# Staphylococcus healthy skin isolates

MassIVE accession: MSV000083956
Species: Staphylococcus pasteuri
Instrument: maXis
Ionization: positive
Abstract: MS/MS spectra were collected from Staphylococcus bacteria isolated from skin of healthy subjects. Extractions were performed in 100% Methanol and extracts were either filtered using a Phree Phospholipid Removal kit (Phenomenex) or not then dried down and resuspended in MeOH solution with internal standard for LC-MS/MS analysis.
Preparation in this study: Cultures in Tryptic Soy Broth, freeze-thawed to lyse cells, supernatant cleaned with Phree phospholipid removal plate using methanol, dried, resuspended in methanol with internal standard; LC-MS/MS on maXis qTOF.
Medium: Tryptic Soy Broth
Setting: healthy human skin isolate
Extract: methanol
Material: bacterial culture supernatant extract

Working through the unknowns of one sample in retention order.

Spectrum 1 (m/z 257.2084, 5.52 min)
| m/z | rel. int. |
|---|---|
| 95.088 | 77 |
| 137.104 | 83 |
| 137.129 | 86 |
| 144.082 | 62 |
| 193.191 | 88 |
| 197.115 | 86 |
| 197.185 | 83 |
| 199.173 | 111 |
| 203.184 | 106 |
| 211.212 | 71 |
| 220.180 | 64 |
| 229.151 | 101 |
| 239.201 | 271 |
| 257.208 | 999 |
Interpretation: Ion formula probably C15H29O3+. A better scan would help confirm this.

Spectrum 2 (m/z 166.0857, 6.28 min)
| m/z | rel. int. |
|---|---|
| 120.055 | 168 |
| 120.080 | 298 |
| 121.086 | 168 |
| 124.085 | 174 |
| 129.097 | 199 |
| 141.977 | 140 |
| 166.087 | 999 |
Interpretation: Ion C9H12NO2+, likely [M+H]+ of C9H11NO2; structure open.

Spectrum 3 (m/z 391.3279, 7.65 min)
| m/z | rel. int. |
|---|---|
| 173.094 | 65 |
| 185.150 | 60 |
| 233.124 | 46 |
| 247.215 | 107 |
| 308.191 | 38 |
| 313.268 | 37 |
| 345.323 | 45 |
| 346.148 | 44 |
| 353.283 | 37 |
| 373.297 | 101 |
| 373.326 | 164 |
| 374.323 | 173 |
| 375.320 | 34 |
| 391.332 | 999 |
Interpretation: Ion formula probably C24H43N2O2+. A better scan would help confirm this.

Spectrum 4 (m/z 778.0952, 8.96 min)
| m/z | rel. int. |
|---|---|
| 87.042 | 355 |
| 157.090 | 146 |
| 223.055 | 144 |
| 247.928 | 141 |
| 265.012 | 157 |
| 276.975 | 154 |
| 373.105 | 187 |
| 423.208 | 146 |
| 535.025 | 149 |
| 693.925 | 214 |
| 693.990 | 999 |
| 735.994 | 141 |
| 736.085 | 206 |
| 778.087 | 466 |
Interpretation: Mass differences fit C2H2O to 736.085. Small ions: 87.042 C4H7O2+.
